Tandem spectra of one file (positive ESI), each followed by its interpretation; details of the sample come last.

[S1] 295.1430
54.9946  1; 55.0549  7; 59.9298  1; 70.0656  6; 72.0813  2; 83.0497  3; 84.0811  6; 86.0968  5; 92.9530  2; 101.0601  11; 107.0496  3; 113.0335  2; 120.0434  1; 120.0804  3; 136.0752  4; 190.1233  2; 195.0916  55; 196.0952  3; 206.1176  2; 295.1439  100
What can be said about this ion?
Tentatively 5-(2-phenylbenzimidazol-1-yl)pentanoic acid, O=C(O)CCCCn1c(-c2ccccc2)nc2ccccc21 (C18H18N2O2, [M+H]+). Confidence 0.59. RT = 3.0 min.
Ranked candidates for C18H18N2O2 [M+H]+: 5-(2-phenylbenzimidazol-1-yl)pentanoic acid, O=C(O)CCCCn1c(-c2ccccc2)nc2ccccc21: 0.59; 5-(acridin-9-ylamino)pentanoic acid, O=C(O)CCCCNc1c2ccccc2nc2ccccc12: 0.03; something else: 0.38
Assigned peaks: 55.0549: C4H7+; 70.0656: C4H8N+; 83.0497: C5H7O+; 84.0811: C5H10N+; 86.0968: C5H12N+; 101.0601: C5H9O2+; 107.0496: C7H7O+; 120.0804: C8H10N+; 136.0752: C8H10NO+; 195.0916: C13H11N2+; 206.1176: C12H16NO2+; 295.1439: C18H19N2O2+ precursor

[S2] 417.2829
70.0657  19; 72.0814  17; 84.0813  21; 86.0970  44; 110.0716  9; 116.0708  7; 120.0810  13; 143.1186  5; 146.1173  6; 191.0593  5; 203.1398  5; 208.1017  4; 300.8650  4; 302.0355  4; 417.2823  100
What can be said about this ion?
Small ions: 143.1186 C7H15N2O+, 120.0810 C8H10N+, 116.0708 C5H10NO2+, 110.0716 C5H8N3+, 86.0970 C5H12N+, 84.0813 C5H10N+, 72.0814 C4H10N+, 70.0657 C4H8N+. Commonly read as 120.0810 (phenylalanine immonium), 110.0716 (histidine immonium), 86.0970 (leucine or isoleucine immonium), though other structures fit. RT = 3.0 min

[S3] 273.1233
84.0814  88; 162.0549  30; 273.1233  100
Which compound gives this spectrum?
Ion formula probably C15H17N2O3+. Confidence 0.64. RT = 3.0 min.
Assigned peaks: 84.0814: C5H10N+; 162.0549: C9H8NO2+; 273.1233: C15H17N2O3+ precursor

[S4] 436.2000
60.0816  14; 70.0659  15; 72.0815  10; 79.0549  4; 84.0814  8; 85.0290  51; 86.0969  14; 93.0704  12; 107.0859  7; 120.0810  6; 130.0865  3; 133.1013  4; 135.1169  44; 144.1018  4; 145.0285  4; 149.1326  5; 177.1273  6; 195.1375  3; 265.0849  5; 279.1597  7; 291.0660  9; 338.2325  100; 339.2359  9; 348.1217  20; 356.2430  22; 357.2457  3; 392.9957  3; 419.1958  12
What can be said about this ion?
Ion formula probably C19H34NO8S+. Confidence 0.67. RT = 3.0 min.
Ranked candidates for C19H33NO8S [M+H]+: CCC=CCC1C(CC(=O)OC(CC(=O)[O-])C[N+](C)(C)C)CCC1OS(=O)(=O)O (in silico): 0.13; something else: 0.87
Assigned peaks: 60.0816: C3H10N+; 70.0659: C4H8N+; 72.0815: C4H10N+; 79.0549: C6H7+; 84.0814: C5H10N+; 85.0290: C4H5O2+; 86.0969: C5H12N+; 93.0704: C7H9+; 107.0859: C8H11+; 120.0810: C8H10N+; 133.1013: C10H13+; 135.1169: C10H15+; 149.1326: C11H17+; 177.1273: C12H17O+; 279.1597: C16H23O4+; 338.2325: C19H32NO4+; 356.2430: C19H34NO5+

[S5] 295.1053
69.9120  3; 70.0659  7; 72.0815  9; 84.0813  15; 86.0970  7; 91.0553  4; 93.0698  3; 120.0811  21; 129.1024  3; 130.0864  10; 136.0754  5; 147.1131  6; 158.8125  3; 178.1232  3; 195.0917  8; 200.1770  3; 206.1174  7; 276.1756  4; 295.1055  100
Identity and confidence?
Likely formula C15H16N2O3 ([M+Na]+, ion C15H16N2NaO3+). This ion alone may not settle the call. Confidence 0.81. RT = 3.0 min.
Assigned peaks: 70.0659: C4H8N+; 72.0815: C4H10N+; 84.0813: C5H10N+; 86.0970: C5H12N+; 91.0553: C7H7+; 93.0698: C7H9+; 120.0811: C8H10N+; 130.0864: C6H12NO2+; 136.0754: C8H10NO+; 195.0917: C13H11N2+; 295.1055: C15H16N2NaO3+ precursor

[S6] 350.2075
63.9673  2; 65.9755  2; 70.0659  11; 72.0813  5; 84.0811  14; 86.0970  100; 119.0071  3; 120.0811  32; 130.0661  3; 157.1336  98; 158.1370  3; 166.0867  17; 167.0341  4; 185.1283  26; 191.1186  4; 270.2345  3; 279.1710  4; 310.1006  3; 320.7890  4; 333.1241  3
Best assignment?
Likely formula C18H27N3O4 ([M+H]+, ion C18H28N3O4+). Likely class: Polypeptides. Confidence 0.97. RT = 3.0 min.
Ranked candidates for C18H27N3O4 [M+H]+: Ala-Ile-Phe, CCC(C)C(NC(=O)C(C)N)C(=O)NC(Cc1ccccc1)C(=O)O: 0.08; Leu-Ala-Phe, CC(C)CC(N)C(=O)NC(C)C(=O)NC(Cc1ccccc1)C(=O)O: 0.05; something else: 0.87
Assigned peaks: 70.0659: C4H8N+; 72.0813: C4H10N+; 84.0811: C5H10N+; 86.0970: C5H12N+; 120.0811: C8H10N+; 157.1336: C8H17N2O+; 166.0867: C9H12NO2+; 167.0341: C8H7O4+; 185.1283: C9H17N2O2+; 191.1186: C11H15N2O+; 279.1710: C15H23N2O3+

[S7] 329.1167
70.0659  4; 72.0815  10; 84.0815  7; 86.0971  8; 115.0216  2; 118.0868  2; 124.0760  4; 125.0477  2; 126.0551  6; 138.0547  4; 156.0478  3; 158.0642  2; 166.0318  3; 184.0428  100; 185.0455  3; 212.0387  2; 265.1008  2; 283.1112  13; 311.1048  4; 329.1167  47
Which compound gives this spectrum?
Ion formula probably C14H21N2O5S+. Confidence 0.62. RT = 3.1 min.
Assigned peaks: 70.0659: C4H8N+; 72.0815: C4H10N+; 84.0815: C5H10N+; 86.0971: C5H12N+; 124.0760: C7H10NO+; 126.0551: C6H8NO2+; 184.0428: C8H10NO2S+; 283.1112: C13H19N2O3S+; 329.1167: C14H21N2O5S+ precursor

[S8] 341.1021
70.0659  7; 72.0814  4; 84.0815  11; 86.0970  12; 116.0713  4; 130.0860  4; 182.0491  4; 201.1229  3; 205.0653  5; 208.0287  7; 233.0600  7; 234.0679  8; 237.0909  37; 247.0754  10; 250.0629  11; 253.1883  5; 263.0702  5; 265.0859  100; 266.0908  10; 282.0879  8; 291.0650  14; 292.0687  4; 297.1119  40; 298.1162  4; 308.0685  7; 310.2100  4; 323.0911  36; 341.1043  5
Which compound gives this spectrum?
Small ions: 86.0970 C5H12N+, 84.0815 C5H10N+, 70.0659 C4H8N+. RT = 3.1 min

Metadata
Organism: Rattus norvegicus
Instrument: Q Exactive
Preparation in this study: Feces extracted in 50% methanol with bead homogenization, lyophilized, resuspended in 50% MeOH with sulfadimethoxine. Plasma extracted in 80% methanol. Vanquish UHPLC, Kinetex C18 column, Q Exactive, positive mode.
Sample metadata: latitude and longitude as deposited: 42.06 N, 87.67 W; extract: methanol-water methanol-water (1:1); strain: Sprague Dawley; material: feces; method: C18 reverse phase, positive mode, Q Exactive; treatment: control diet; time: time point 1
Study: ONR Primary - Stool and Plasma
